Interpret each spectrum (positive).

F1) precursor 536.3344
519.3271|68
518.3236|219 "C26H49NO7P+ (loss of H2O)"
500.3111|23
185.0767|60
184.0732|1000 "C5H15NO4P+"
148.0038|24
124.9998|263 "C2H6O4P+"
105.1105|37
104.1072|589 "C5H14NO+"
98.9844|40
87.1000|30
86.0968|436 "C5H12N+"
81.0703|27
71.0734|39
67.0548|23
60.0814|125 "C3H10N+"
What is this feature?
C26H51NO8P+; most likely C26H50NO8P as [M+H]+. No structure assigned. Class: Glycerophospholipids. Observed at 163 s.

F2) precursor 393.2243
393.2242|1000 "C20H34NaO6+ (precursor)"
375.2135|96 "C20H32NaO5+ (loss of H2O)"
373.2722|80
356.2654|141
355.2620|375
213.1639|55 "C16H21+"
159.1167|79 "C12H15+"
149.0231|276 "C8H5O3+"
147.1166|55 "C11H15+"
145.1011|64 "C11H13+"
133.1010|81 "C10H13+"
119.0855|69 "C9H11+"
107.0857|83 "C8H11+"
105.0702|105 "C8H9+"
95.0858|90 "C7H11+"
93.0703|92 "C7H9+"
81.0703|96 "C6H9+"
67.0549|62 "C5H7+"
What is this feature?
Best ion formula, uncertain: C20H34NaO6+. Observed at 161 s.

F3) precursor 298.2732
281.2661|181
280.2628|1000 "C18H34NO+ (loss of H2O)"
262.2526|53 "C18H32N+ (loss of 2 H2O)"
250.2525|74 "C17H32N+ (loss of CH4O2)"
109.1013|68 "C8H13+"
107.0858|50 "C8H11+"
95.0858|161 "C7H11+"
93.0702|91 "C7H9+"
91.0545|62 "C7H7+"
83.0859|79 "C6H11+"
82.0656|73 "C5H8N+"
81.0703|191 "C6H9+"
79.0547|88 "C6H7+"
69.0704|143 "C5H9+"
67.0548|202 "C5H7+"
60.0451|56 "C2H6NO+"
56.0502|149 "C3H6N+"
55.0549|180 "C4H7+"
Annotation?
Likely the lipid SPB 18:2;O2 (C18H35NO2, [M+H]+). Observed at 166 s.

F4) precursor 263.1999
263.1999|1000 "C17H27O2+ (precursor)"
245.1893|194 "C17H25O+ (loss of H2O)"
193.1223|193 "C12H17O2+ (loss of C5H10)"
161.1321|178 "C12H17+"
161.0960|200 "C11H13O+"
147.1167|272 "C11H15+"
133.1011|481 "C10H13+"
131.0856|215 "C10H11+"
119.0856|592 "C9H11+"
107.0856|290 "C8H11+"
105.0701|640 "C8H9+"
95.0858|176 "C7H11+"
93.0702|670 "C7H9+"
91.0545|524 "C7H7+"
81.0703|382 "C6H9+"
79.0547|508 "C6H7+"
67.0548|318 "C5H7+"
55.0549|275 "C4H7+"
Identity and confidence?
A weak lead: FA 17:3;O, C17H28O3, [M+H-H2O]+. Observed at 173 s.

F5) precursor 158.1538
158.1537|1000 "C9H20NO+ (precursor)"
133.9746|44
117.9595|98
116.0707|30
115.9641|224
114.0914|44 "C6H12NO+ (loss of C3H8)"
112.1121|77 "C7H14N+ (loss of C2H6O)"
112.0758|95
102.0916|396 "C5H12NO+ (loss of C4H8)"
86.0968|55 "C5H12N+ (loss of C4H8O)"
84.0812|29 "C5H10N+ (loss of C4H10O)"
84.0448|35
76.9334|44
74.9380|136
72.0813|74 "C4H10N+ (loss of C5H10O)"
70.0657|68 "C4H8N+ (loss of C5H12O)"
69.0704|75 "C5H9+ (loss of C4H11NO)"
57.0705|157 "C4H9+"
Which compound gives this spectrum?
C9H20NO+; most likely C9H19NO as [M+H]+. No structure assigned. Observed at 164 s.

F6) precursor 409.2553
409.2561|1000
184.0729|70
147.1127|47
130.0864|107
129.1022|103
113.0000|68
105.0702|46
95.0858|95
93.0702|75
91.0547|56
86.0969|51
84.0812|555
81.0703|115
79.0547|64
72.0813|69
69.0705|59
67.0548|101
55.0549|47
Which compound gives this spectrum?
Low-mass fragments fit 147.1127 C6H15N2O2+, 105.0702 C8H9+, 95.0858 C7H11+, 93.0702 C7H9+, 91.0547 C7H7+, 86.0969 C5H12N+, 84.0812 C5H10N+, 81.0703 C6H9+, 79.0547 C6H7+, 72.0813 C4H10N+, 69.0705 C5H9+, 67.0548 C5H7+, 55.0549 C4H7+. Possible markers: 84.0812 (lysine or pipecolate immonium). Observed at 168 s.

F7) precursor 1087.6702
1087.6697|25 "C56H101N2O14P2+ (precursor)"
569.3415|38
568.3381|142
545.3424|45
544.3389|174
521.3422|35
520.3389|140
185.0766|41
184.0730|1000 "C5H15NO4P+"
124.9997|256 "C2H6O4P+"
104.1071|414 "C5H14NO+"
98.9843|38
86.0967|381 "C5H12N+"
Which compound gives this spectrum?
Best ion formula, uncertain: C56H101N2O14P2+. Observed at 173 s.

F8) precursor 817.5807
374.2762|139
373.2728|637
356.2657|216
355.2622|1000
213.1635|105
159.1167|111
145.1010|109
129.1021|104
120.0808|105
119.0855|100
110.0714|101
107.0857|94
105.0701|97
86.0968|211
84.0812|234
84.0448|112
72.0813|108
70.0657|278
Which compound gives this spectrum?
Low-mass fragments fit 159.1167 C12H15+, 145.1010 C11H13+, 120.0808 C8H10N+, 119.0855 C9H11+, 110.0714 C5H8N3+, 107.0857 C8H11+, 105.0701 C8H9+, 86.0968 C5H12N+, 84.0812 C5H10N+, 84.0448 C4H6NO+, 72.0813 C4H10N+, 70.0657 C4H8N+. Possible markers: 84.0812 (lysine or pipecolate immonium), 70.0657 (proline immonium). Observed at 162 s.

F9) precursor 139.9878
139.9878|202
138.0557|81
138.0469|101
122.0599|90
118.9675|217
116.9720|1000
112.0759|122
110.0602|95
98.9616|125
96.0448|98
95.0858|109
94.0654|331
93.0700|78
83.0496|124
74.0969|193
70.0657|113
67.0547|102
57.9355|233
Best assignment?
No annotation. Observed at 168 s.

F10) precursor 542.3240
542.3237|115 "C26H50NNaO7P+ (precursor)"
524.3135|27
185.0767|47
184.0731|1000
124.9998|245
105.1105|22
104.1072|452 "C5H14NO+"
98.9844|38
87.1000|20
86.0968|423 "C5H12N+"
71.0735|44
60.0814|114 "C3H10N+"
Identity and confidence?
Best ion formula, uncertain: C26H50NNaO7P+. Another ion of the same compound would help confirm this. Observed at 170 s.

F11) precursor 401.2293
401.2291|1000 "C22H34NaO5+ (precursor)"
393.1945|13
383.2201|11 "C22H32NaO4+ (loss of H2O)"
355.2625|16
184.0737|5 "C9H12O4+•"
109.1016|9 "C8H13+"
107.0859|11 "C8H11+"
105.0700|10 "C8H9+"
95.0859|16 "C7H11+"
93.0702|10 "C7H9+"
91.0547|18 "C7H7+"
85.0288|6 "C4H5O2+"
81.0705|16 "C6H9+"
79.0547|11 "C6H7+"
72.0813|10
69.0704|10 "C5H9+"
67.0547|17 "C5H7+"
Annotation?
C22H34NaO5+; most likely C22H34O5 as [M+Na]+. No structure assigned. Observed at 162 s.

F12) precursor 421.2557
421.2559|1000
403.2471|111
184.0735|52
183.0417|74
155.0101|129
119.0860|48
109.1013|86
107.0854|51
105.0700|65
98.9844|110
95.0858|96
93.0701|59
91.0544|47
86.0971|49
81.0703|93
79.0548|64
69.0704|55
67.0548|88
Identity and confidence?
Losses from the precursor: H2O to 403.2471. Low-mass fragments fit 119.0860 C9H11+, 109.1013 C8H13+, 107.0854 C8H11+, 105.0700 C8H9+, 95.0858 C7H11+, 93.0701 C7H9+, 91.0544 C7H7+, 86.0971 C5H12N+, 81.0703 C6H9+, 79.0548 C6H7+, 69.0704 C5H9+, 67.0548 C5H7+. Possible markers: 91.0544 (benzyl or tropylium). Observed at 161 s.

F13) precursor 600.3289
600.3284|63 "C30H51NO9P+ (precursor)"
582.3176|53 "C30H49NO8P+ (loss of H2O)"
299.1381|212 "C14H21NO6+•"
184.0731|1000 "C5H15NO4P+"
179.0483|45
124.9998|264 "C2H6O4P+"
110.0713|45
104.1072|709 "C5H14NO+"
98.9845|47 "H4O4P+"
86.0968|558 "C5H12N+"
84.0812|85 "C5H10N+"
81.0703|56 "C6H9+"
76.0221|47
72.0813|46 "C4H10N+"
71.0735|65
70.0657|100 "C4H8N+"
67.0549|48 "C5H7+"
60.0814|128 "C3H10N+"
Identity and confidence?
C30H51NO9P+; most likely C30H50NO9P as [M+H]+. No structure assigned. Class: Glycerophospholipids. Observed at 160 s.

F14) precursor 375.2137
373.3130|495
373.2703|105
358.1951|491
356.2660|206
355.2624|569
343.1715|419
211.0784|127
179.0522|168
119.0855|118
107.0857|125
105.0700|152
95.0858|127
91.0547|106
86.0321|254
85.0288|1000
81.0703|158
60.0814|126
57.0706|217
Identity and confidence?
Best ion formula, uncertain: C22H31O5+. This scan alone may not settle the call. Observed at 171 s.

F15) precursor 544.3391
544.3393|70 "C26H52NNaO7P+ (precursor)"
185.0767|48
184.0731|1000
124.9998|228
104.1072|204 "C5H14NO+"
98.9844|32
86.0968|351 "C5H12N+"
71.0735|29
60.0814|86 "C3H10N+"
Which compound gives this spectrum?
Best ion formula, uncertain: C26H52NNaO7P+. Class: Glycerophospholipids. Another ion of the same compound would help confirm this. Observed at 173 s.

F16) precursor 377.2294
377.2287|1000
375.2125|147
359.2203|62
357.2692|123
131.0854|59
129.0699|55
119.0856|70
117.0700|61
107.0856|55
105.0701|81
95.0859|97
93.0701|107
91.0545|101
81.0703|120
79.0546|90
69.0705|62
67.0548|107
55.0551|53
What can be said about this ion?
Losses from the precursor: H2O to 359.2203. Low-mass fragments fit 131.0854 C10H11+, 129.0699 C10H9+, 119.0856 C9H11+, 117.0700 C9H9+, 107.0856 C8H11+, 105.0701 C8H9+, 95.0859 C7H11+, 93.0701 C7H9+, 91.0545 C7H7+, 81.0703 C6H9+, 79.0546 C6H7+, 69.0705 C5H9+, 67.0548 C5H7+, 55.0551 C4H7+. Possible markers: 91.0545 (benzyl or tropylium). Observed at 169 s.

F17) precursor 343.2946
325.2148|109
241.2351|169
240.2317|1000 "C15H30NO+"
131.0855|151 "C10H11+"
129.0699|104 "C10H9+"
119.0856|121 "C9H11+"
117.0699|120 "C9H9+"
109.1013|136 "C8H13+"
107.0857|115 "C8H11+"
105.0701|170 "C8H9+"
95.0858|204 "C7H11+"
93.0702|173 "C7H9+"
91.0546|214 "C7H7+"
85.0288|519 "C4H5O2+"
81.0703|189 "C6H9+"
79.0547|176 "C6H7+"
67.0548|274 "C5H7+"
57.0705|126 "C4H9+"
Which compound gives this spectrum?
The ion is C19H39N2O3+. Observed at 163 s.
Candidates, with the chance of each: Lauramidopropyl betaine, CCCCCCCCCCCC(=O)NCCC[N+](C)(C)CC(=O)[O-] as [M+H]+ (0.30) | CCCCCCCCC=CC=CC(O)(CC(=O)[O-])C[N+](C)(C)C as [M+NH4]+ (0.05) | none of these (0.65)

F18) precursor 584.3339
584.3325|23 "C30H51NO8P+ (precursor)"
567.3261|41
566.3235|116 "C30H49NO7P+ (loss of H2O)"
185.0767|53
184.0731|1000 "C5H15NO4P+"
155.0100|32
129.1022|21
124.9998|278 "C2H6O4P+"
105.1105|32
104.1072|572 "C5H14NO+"
98.9844|64 "H4O4P+"
87.1000|21
86.0968|462 "C5H12N+"
85.0288|30
84.0812|38
71.0735|51
70.0657|43 "C4H8N+"
60.0814|134 "C3H10N+"
What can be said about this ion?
A weak lead: LPC 22:6;O, C30H50NO8P, [M+H]+. Observed at 165 s.

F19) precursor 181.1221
181.1215|1000 "C11H17O2+ (precursor)"
154.0861|504
152.0706|284
139.9878|303
136.0756|336
135.1167|346 "C10H15+ (loss of CH2O2)"
125.0597|352 "C7H9O2+ (loss of C4H8)"
121.1011|281 "C9H13+ (loss of C2H4O2)"
116.9720|594
113.9638|649
111.0442|358 "C6H7O2+ (loss of C5H10)"
108.0446|269
107.0857|394 "C8H11+ (loss of C3H6O2)"
95.0859|337 "C7H11+ (loss of C4H6O2)"
93.0702|353 "C7H9+ (loss of C4H8O2)"
81.0703|421 "C6H9+"
79.0547|356 "C6H7+"
67.0548|279 "C5H7+"
Identity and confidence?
C11H17O2+; most likely C11H16O2 as [M+H]+. No structure assigned. Observed at 165 s.
Candidates for C11H16O2 [M+H]+, with the chance of each: Dihydroactinidiolide, CC1(C)CCCC2(C)OC(=O)C=C12 (0.07) | 4-(4-methylpent-3-enyl)-2,3-dihydropyran-6-one, CC(C)=CCCC1=CC(=O)OCC1 (0.05) | none of these (0.88)

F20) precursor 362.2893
277.2151|290
203.1274|241 "C10H19O4+"
187.1326|787 "C10H19O3+"
173.1171|714 "C9H17O3+"
155.1063|407 "C9H15O2+"
125.0960|221 "C8H13O+"
119.0854|305 "C9H11+"
109.1013|851 "C8H13+"
107.0856|271 "C8H11+"
105.0701|283 "C8H9+"
95.0858|371 "C7H11+"
93.0701|464 "C7H9+"
91.0545|344 "C7H7+"
81.0703|513 "C6H9+"
79.0547|360 "C6H7+"
69.0704|251 "C5H9+"
67.0548|1000 "C5H7+"
55.0549|281 "C4H7+"
Which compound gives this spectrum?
C19H40NO5+; most likely C19H36O5 as [M+NH4]+. No structure assigned. Class: Fatty Acyls. Observed at 166 s.

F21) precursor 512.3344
512.3340|336 "C24H51NO8P+ (precursor)"
494.3229|44 "C24H49NO7P+ (loss of H2O)"
185.0770|47
184.0731|789 "C5H15NO4P+"
126.0218|21
124.9998|276 "C2H6O4P+"
105.1104|47
104.1072|1000 "C5H14NO+"
98.9844|42 "H4O4P+"
87.1000|21
86.0968|477 "C5H12N+"
71.0735|54
60.0814|153 "C3H10N+"
Annotation?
A weak lead: LPC 16:0;O, C24H50NO8P, [M+H]+. Observed at 171 s.

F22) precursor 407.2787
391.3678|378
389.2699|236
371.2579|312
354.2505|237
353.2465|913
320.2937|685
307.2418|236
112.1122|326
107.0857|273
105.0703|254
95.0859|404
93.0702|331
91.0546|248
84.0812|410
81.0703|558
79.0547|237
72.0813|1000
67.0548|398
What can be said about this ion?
Losses from the precursor: H2O to 389.2699, 2 H2O to 371.2579. Low-mass fragments fit 112.1122 C7H14N+, 107.0857 C8H11+, 105.0703 C8H9+, 95.0859 C7H11+, 93.0702 C7H9+, 91.0546 C7H7+, 84.0812 C5H10N+, 81.0703 C6H9+, 79.0547 C6H7+, 72.0813 C4H10N+, 67.0548 C5H7+. Possible markers: 91.0546 (benzyl or tropylium), 84.0812 (lysine or pipecolate immonium). Observed at 159 s.

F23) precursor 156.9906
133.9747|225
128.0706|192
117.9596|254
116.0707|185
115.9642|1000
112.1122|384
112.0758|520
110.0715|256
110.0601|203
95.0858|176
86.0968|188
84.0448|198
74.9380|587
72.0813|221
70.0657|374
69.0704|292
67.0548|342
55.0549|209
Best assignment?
No confident match or formula. Observed at 160 s.

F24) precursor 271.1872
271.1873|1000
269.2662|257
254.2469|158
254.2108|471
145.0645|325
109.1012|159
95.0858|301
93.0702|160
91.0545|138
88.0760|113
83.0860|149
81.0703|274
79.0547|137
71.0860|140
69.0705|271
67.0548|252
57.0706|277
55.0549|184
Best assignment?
Low-mass fragments fit 71.0860 C5H11+, 69.0705 C5H9+, 67.0548 C5H7+, 57.0706 C4H9+, 55.0549 C4H7+. Observed at 166 s.

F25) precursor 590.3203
590.3208|190 "C30H50NNaO7P+ (precursor)"
532.2508|146
531.2476|521 "C27H41NaO7P+ (loss of C3H9N)"
407.2540|66 "C18H41NaO6P+"
146.9816|318 "C2H5NaO4P+"
119.0856|45 "C9H11+"
105.1105|47
105.0699|45 "C8H9+"
104.1072|1000 "C5H14NO+"
95.0859|40 "C7H11+"
93.0702|83 "C7H9+"
91.0546|122 "C7H7+"
86.0968|401 "C5H12N+"
81.0703|54 "C6H9+"
79.0547|107 "C6H7+"
71.0735|74
67.0548|100 "C5H7+"
60.0815|50 "C3H10N+"
Which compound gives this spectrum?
A weak lead: LPC 22:6, C30H50NO7P, [M+Na]+. Observed at 173 s.

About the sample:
Sample origin: Mus musculus
MS platform: Q Exactive Plus
Health: acute Chagas disease
Strain: C3H/HeJ
Material: oesophagus
Time: 17 days after infection
Method: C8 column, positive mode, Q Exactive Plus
Treatment: infected, vehicle (water)
Project: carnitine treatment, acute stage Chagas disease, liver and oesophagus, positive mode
